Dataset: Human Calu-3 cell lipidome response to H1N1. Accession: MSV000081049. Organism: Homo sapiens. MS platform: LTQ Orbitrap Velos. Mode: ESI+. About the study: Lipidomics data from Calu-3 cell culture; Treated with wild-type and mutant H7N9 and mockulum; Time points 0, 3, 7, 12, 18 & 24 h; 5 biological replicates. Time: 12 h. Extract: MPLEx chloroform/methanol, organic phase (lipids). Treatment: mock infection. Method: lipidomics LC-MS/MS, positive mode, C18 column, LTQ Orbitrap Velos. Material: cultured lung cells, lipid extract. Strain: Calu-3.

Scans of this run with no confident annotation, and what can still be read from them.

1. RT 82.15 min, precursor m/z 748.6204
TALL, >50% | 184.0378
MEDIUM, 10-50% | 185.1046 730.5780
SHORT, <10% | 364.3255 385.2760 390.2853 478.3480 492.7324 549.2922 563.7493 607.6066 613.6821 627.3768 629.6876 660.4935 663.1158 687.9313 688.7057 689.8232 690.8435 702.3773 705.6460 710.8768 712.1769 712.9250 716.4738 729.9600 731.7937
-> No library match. Formula candidates: C42H87NO7P+ (34% of fragment height).

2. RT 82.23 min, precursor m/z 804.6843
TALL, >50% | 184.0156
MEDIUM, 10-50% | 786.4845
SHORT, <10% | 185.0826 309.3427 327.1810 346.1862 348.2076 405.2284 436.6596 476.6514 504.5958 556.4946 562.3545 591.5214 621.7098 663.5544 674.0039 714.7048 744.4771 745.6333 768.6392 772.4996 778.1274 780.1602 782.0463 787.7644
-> Best ion formula, uncertain: C46H95NO7P+. This scan alone may not settle the call. Estimated probability 0.72.
Peaks:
  184.0156 C7H7NO3P+

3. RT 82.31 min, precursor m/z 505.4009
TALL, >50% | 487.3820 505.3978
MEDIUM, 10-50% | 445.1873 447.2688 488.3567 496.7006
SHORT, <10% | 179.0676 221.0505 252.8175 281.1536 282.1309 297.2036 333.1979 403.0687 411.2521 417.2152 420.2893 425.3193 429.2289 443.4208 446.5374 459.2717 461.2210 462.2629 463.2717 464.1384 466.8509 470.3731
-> Best ion formula, uncertain: C30H53N2O4+. This scan alone may not settle the call.

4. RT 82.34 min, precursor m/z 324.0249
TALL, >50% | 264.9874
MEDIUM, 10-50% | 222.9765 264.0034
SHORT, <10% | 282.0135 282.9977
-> Likely inorganic or metal-containing ion. This scan alone may not settle the call. Estimated probability 0.78.

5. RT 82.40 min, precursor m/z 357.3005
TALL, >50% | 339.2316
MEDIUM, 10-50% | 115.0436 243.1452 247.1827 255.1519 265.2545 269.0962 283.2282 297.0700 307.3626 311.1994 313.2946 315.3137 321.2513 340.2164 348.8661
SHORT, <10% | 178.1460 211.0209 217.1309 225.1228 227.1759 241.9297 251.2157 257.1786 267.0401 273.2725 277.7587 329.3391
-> Best ion formula, uncertain: C21H41O4+.

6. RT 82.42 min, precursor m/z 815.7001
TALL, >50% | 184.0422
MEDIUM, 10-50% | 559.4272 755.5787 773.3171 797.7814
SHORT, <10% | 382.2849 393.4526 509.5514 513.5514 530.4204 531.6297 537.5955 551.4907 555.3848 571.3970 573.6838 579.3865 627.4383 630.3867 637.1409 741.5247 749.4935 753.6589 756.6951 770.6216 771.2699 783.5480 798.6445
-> Best ion formula, uncertain: C47H96N2O6P+. This scan alone may not settle the call.

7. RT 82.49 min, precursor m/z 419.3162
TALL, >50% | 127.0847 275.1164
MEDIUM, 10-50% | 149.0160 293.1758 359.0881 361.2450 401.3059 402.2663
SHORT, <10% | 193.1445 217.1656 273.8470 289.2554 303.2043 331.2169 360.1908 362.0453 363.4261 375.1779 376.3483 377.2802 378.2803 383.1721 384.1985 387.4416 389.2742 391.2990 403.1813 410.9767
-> Best ion formula, uncertain: C26H43O4+. Much of the strong signal is not assigned to this ion.

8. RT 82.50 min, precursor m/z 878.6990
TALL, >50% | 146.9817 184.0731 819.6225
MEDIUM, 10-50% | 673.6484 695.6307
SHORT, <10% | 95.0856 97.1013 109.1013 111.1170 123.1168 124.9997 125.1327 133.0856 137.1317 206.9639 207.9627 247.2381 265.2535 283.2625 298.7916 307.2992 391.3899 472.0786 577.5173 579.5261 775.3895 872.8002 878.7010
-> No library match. No formula scored well. Mass differences fit C3H9N to 819.6225. By mass alone: 97.1013 C7H13+.

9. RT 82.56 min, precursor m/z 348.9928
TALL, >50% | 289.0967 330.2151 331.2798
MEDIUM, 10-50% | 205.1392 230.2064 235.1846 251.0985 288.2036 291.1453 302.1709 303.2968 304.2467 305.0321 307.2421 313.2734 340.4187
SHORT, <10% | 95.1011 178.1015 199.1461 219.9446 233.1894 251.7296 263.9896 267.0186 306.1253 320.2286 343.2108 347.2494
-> Likely inorganic or metal-containing ion. This scan alone may not settle the call. Estimated probability 0.78.

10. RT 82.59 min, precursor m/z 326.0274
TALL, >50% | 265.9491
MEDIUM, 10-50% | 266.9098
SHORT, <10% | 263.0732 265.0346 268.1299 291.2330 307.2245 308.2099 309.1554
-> Likely inorganic or metal-containing ion. This scan alone may not settle the call. Estimated probability 0.78.

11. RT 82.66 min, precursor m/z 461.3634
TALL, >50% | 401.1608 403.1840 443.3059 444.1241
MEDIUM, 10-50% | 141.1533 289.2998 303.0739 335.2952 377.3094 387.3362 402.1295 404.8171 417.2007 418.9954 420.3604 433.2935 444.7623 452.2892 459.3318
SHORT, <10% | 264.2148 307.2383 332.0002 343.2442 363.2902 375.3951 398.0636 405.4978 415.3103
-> Best ion formula, uncertain: C29H49O4+. This scan alone may not settle the call.

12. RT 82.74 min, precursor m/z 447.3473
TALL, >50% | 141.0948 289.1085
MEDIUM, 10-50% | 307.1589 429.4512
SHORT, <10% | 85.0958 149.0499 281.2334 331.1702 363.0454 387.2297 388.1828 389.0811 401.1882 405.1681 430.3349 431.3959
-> Best ion formula, uncertain: C28H47O4+. This scan alone may not settle the call. Much of the strong signal is not assigned to this ion.

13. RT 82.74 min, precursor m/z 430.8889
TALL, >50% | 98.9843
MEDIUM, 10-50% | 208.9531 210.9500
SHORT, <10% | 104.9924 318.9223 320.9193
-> Likely inorganic or metal-containing ion. Estimated probability 0.80.

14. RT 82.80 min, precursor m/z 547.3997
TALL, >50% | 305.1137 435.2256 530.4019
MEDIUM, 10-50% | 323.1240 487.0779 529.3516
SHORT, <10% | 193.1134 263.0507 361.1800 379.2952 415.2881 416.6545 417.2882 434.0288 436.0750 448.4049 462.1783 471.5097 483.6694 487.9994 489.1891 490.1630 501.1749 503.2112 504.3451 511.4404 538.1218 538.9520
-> The ion is C33H55O6+. This scan alone may not settle the call. Much of the strong signal is not assigned to this ion.

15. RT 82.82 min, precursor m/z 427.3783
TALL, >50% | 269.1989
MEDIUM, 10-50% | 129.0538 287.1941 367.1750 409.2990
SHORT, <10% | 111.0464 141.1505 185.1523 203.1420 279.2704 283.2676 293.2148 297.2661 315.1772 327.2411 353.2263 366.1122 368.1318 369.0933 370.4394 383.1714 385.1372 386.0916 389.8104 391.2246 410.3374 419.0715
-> The ion is C26H51O4+. This scan alone may not settle the call. Much of the strong signal is not assigned to this ion.

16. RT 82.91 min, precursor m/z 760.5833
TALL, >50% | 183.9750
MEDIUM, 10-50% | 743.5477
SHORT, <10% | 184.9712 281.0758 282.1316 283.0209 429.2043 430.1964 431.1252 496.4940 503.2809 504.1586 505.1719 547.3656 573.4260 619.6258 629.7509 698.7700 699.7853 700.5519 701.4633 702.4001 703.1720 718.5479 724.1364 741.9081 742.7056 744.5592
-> Best ion formula, uncertain: C42H83NO8P+. This scan alone may not settle the call.

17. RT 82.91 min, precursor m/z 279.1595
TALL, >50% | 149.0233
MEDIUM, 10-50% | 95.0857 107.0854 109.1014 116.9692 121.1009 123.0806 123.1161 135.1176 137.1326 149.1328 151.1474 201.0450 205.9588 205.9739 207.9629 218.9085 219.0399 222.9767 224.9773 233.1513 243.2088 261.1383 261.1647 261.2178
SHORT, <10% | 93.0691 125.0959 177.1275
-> The ion is C16H23O4+.

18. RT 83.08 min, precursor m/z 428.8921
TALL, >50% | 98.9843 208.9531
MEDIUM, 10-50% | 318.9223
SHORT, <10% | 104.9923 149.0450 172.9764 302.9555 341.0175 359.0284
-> The ion is C9H16Cl6O4P+.

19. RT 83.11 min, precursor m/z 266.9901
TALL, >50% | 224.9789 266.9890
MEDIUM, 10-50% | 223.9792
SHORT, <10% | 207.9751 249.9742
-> Likely inorganic or metal-containing ion. Estimated probability 0.80.
